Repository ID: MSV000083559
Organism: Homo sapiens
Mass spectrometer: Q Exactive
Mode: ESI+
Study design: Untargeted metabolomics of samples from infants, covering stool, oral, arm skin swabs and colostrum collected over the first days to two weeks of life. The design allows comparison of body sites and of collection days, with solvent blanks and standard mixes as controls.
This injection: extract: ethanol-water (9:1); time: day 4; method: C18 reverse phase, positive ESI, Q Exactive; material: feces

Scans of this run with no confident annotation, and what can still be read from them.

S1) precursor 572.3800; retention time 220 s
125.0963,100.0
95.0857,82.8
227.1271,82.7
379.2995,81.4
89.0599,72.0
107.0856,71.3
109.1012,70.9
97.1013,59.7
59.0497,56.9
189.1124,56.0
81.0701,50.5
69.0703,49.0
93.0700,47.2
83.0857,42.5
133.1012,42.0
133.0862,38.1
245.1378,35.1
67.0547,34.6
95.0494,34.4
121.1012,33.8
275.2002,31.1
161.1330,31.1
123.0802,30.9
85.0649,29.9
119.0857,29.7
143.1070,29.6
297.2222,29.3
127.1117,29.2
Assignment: Likely formula C30H50O9 ([M+NH4]+, ion C30H54NO9+). This scan alone may not settle the call.

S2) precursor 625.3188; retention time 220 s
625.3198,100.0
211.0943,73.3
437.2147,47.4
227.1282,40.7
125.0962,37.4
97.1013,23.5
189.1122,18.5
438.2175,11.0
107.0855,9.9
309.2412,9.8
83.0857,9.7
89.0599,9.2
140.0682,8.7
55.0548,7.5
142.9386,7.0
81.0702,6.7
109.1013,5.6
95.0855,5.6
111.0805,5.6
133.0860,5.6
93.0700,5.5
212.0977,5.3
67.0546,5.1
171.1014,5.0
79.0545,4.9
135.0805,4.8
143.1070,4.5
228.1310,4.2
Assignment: Assigned ions: 227.1282 C12H19O4+, 211.0943 C9H16NaO4+, 189.1122 C9H17O4+, 125.0962 C8H13O+, 107.0855 C8H11+, 97.1013 C7H13+. Ion formula probably C30H50NaO12+.

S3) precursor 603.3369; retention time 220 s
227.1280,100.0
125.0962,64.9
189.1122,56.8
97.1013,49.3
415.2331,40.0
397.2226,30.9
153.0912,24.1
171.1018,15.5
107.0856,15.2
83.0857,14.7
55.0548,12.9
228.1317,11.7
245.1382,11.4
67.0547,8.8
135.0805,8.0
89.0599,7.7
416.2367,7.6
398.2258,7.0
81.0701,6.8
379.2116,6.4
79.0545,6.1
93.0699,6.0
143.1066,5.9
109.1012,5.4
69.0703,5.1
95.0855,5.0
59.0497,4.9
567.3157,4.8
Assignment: Ion formula probably C30H51O12+.

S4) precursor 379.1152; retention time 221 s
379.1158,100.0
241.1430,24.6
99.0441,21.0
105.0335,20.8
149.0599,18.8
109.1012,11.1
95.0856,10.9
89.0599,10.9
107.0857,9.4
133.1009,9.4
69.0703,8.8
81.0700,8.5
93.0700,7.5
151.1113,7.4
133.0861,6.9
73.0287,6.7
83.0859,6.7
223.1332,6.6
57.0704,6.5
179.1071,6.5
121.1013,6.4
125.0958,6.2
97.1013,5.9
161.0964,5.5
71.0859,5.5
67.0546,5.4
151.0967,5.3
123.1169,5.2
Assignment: Assigned ions: 149.0599 C9H9O2+, 109.1012 C8H13+, 105.0335 C7H5O+, 99.0441 C5H7O2+. Ion formula probably C20H20NaO6+.

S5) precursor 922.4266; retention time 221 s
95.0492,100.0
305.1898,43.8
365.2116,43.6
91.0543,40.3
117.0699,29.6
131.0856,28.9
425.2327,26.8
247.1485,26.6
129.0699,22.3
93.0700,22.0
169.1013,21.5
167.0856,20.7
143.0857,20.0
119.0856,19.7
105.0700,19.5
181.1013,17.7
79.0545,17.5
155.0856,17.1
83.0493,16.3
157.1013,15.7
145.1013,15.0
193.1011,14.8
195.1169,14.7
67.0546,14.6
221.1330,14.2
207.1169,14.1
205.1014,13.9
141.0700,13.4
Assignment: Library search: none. No formula scored well. Fragments with one fitting formula: 169.1013 C13H13+, 143.0857 C11H11+, 131.0856 C10H11+, 129.0699 C10H9+, 119.0856 C9H11+, 117.0699 C9H9+, 93.0700 C7H9+, 91.0543 C7H7+. Often a marker: 91.0543 (benzyl or tropylium); isomers are possible.

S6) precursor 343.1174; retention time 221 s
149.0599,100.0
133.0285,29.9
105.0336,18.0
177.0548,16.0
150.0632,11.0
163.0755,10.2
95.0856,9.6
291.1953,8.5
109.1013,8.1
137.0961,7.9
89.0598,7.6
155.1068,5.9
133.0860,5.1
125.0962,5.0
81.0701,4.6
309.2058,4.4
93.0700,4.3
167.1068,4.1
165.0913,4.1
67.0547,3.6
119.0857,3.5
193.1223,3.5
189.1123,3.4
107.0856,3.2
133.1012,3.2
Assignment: Assigned ions: 149.0599 C9H9O2+, 133.0285 C8H5O2+, 105.0336 C7H5O+. Likely formula C19H18O6 ([M+H]+, ion C19H19O6+).
Chance of each structure for C19H18O6 [M+H]+: 2-[2-(2-oxo-2-phenylacetyl)oxyethoxy]ethyl benzoate, O=C(OCCOCCOC(=O)c1ccccc1)C(=O)c1ccccc1, p=0.25; [3-(2-benzoyloxyethoxy)-3-oxopropyl] benzoate, O=C(CCOC(=O)c1ccccc1)OCCOC(=O)c1ccccc1, p=0.04; none of these, p=0.71

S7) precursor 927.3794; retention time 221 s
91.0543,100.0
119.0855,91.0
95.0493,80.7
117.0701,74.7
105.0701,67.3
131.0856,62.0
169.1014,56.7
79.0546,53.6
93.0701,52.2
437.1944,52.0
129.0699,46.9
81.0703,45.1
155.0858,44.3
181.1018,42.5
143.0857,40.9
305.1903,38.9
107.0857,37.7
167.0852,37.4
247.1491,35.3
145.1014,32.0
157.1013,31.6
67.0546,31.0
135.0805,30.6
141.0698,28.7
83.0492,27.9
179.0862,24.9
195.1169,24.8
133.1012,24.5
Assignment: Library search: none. No formula scored well. Fragments with one fitting formula: 169.1014 C13H13+, 131.0856 C10H11+, 119.0855 C9H11+, 117.0701 C9H9+, 105.0701 C8H9+, 93.0701 C7H9+, 91.0543 C7H7+, 79.0546 C6H7+. Often a marker: 91.0543 (benzyl or tropylium); isomers are possible.

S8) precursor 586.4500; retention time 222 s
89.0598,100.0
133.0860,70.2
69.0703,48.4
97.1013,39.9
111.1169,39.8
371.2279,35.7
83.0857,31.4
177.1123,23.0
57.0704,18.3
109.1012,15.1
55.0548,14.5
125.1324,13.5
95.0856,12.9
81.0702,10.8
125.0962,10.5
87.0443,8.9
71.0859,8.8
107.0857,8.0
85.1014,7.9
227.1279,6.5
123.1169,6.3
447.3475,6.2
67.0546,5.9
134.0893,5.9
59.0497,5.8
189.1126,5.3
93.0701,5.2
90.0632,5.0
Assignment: Peaks explained: 133.0860 C6H13O3+, 89.0598 C4H9O2+. Tentatively CCCCCCCCCCCOCCOCCOCCOCCOCCOCCOCCOCCOCCO or a related isomer (C29H60O10, [M+NH4]+).
Chance of each structure for C29H60O10 [M+NH4]+: CCCCCCCCCCCC(O)COCCOCCOCCOCCOCCOCCOCCOCCO (in silico), p=0.11; CCCCCCCCCCCOCCOCCOCCOCCOCCOCCOCCOCCOCCO, p=0.05; none of these, p=0.84

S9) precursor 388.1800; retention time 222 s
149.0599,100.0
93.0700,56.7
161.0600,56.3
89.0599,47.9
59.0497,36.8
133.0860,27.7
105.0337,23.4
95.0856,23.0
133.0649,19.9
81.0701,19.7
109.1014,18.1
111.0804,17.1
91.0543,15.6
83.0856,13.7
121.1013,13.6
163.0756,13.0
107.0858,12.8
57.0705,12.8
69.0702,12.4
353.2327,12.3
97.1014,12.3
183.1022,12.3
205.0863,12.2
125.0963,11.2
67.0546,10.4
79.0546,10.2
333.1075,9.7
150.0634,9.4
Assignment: Ion formula probably C14H30NO11+. The call may need more than this one scan.

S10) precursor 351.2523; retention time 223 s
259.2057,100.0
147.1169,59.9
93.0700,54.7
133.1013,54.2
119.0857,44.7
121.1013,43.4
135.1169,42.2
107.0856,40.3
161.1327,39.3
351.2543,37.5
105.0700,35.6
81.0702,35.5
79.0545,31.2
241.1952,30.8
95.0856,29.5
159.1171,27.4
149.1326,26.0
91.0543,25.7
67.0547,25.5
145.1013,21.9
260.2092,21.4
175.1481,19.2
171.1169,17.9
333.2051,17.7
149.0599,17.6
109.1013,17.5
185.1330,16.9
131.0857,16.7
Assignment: Assigned ions: 259.2057 C18H27O+, 147.1169 C11H15+, 133.1013 C10H13+, 93.0700 C7H9+. Likely formula C21H34O4 ([M+H]+, ion C21H35O4+).

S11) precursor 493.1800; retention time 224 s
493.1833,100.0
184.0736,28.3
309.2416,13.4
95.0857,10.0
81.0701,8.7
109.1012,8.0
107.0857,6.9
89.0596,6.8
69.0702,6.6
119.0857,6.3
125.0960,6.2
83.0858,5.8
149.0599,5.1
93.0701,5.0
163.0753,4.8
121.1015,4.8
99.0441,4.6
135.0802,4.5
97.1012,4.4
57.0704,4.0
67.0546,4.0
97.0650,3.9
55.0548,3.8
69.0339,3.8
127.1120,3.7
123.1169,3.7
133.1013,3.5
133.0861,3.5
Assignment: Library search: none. No formula scored well. Fragments with one fitting formula: 119.0857 C9H11+, 109.1012 C8H13+, 107.0857 C8H11+, 95.0857 C7H11+, 89.0596 C4H9O2+, 83.0858 C6H11+, 81.0701 C6H9+, 69.0702 C5H9+. Often a marker: 89.0596 (polyethylene glycol unit); isomers are possible.

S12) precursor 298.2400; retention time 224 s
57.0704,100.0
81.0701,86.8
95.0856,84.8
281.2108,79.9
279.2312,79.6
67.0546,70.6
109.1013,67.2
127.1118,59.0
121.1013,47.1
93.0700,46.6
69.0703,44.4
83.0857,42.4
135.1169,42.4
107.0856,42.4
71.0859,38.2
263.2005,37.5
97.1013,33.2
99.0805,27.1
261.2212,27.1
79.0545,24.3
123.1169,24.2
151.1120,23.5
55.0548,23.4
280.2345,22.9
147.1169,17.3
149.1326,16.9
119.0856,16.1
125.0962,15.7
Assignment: Ion formula probably C17H32NO3+. This ion alone may not settle the call.

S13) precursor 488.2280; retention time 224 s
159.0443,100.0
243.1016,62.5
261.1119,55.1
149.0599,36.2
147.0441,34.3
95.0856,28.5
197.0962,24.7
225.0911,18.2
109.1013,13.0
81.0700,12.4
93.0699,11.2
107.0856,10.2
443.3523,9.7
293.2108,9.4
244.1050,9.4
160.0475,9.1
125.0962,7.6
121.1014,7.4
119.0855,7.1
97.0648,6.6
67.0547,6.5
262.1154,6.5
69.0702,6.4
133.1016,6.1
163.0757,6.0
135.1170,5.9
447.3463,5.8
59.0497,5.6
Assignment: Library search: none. Ranked ion formulas (unconfirmed): C26H34NO8+ (score 0.45, explains 90%). Fragments with one fitting formula: 121.1014 C9H13+, 119.0855 C9H11+, 109.1013 C8H13+, 107.0856 C8H11+, 95.0856 C7H11+, 93.0699 C7H9+, 81.0700 C6H9+, 67.0547 C5H7+.

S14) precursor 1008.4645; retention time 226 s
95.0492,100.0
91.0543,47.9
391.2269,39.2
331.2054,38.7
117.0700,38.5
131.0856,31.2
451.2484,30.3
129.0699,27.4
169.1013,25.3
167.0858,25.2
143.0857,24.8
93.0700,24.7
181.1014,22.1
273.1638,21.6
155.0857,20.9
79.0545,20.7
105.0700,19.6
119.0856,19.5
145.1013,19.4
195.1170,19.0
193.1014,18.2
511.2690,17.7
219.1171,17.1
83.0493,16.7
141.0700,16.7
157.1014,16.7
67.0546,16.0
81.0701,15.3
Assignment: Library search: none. No formula scored well. Fragments with one fitting formula: 169.1013 C13H13+, 155.0857 C12H11+, 143.0857 C11H11+, 131.0856 C10H11+, 129.0699 C10H9+, 117.0700 C9H9+, 93.0700 C7H9+, 91.0543 C7H7+. Often a marker: 91.0543 (benzyl or tropylium); isomers are possible.

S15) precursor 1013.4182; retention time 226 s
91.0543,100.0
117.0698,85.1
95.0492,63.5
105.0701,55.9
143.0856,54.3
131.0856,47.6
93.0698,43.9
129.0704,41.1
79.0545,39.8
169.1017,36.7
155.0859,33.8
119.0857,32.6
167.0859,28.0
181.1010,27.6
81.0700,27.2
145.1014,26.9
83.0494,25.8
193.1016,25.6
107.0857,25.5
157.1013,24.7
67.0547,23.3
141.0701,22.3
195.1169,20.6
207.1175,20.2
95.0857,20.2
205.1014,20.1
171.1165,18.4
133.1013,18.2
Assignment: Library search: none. No formula scored well. Fragments with one fitting formula: 143.0856 C11H11+, 131.0856 C10H11+, 129.0704 C10H9+, 117.0698 C9H9+, 105.0701 C8H9+, 93.0698 C7H9+, 91.0543 C7H7+, 79.0545 C6H7+. Often a marker: 91.0543 (benzyl or tropylium); isomers are possible.

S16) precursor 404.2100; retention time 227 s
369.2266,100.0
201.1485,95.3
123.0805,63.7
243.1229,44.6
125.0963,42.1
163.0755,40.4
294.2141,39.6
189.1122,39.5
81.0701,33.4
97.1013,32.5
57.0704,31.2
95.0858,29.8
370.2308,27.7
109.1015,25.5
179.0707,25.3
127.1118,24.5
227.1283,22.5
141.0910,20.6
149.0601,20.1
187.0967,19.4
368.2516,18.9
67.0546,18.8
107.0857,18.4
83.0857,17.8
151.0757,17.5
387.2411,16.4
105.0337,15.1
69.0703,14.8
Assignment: Likely formula C22H26O6 ([M+NH4]+, ion C22H30NO6+). This scan alone may not settle the call.

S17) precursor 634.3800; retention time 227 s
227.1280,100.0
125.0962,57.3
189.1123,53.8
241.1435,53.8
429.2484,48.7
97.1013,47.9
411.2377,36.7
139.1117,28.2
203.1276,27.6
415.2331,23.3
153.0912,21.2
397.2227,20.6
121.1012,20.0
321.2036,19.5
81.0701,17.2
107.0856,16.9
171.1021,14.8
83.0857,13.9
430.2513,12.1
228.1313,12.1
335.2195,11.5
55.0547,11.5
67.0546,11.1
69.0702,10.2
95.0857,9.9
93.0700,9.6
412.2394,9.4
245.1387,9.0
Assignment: Main product ions: 227.1280 C12H19O4+, 125.0962 C8H13O+. Ion formula probably C31H56NO12+.

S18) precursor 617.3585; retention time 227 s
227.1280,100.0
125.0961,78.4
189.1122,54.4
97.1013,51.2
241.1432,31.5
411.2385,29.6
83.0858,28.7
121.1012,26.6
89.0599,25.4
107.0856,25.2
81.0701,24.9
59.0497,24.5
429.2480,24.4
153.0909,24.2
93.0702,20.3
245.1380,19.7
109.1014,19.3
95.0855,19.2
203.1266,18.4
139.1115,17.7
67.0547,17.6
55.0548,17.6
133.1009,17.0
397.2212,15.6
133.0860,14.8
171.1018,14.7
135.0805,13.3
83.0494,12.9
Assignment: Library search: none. No formula scored well. Fragments with one fitting formula: 121.1012 C9H13+, 107.0856 C8H11+, 97.1013 C7H13+, 93.0702 C7H9+, 89.0599 C4H9O2+, 83.0858 C6H11+, 81.0701 C6H9+, 59.0497 C3H7O+. Often a marker: 89.0599 (polyethylene glycol unit); isomers are possible.

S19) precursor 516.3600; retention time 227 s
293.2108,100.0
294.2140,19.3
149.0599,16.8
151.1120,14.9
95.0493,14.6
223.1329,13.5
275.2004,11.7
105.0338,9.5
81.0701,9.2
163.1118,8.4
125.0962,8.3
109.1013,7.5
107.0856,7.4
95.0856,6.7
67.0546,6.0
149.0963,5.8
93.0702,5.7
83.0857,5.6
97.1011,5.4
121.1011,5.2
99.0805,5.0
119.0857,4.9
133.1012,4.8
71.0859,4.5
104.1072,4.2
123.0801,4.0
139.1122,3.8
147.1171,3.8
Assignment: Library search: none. No formula scored well. Fragments with one fitting formula: 109.1013 C8H13+, 107.0856 C8H11+, 97.1011 C7H13+, 95.0856 C7H11+, 93.0702 C7H9+, 83.0857 C6H11+, 81.0701 C6H9+, 67.0546 C5H7+.
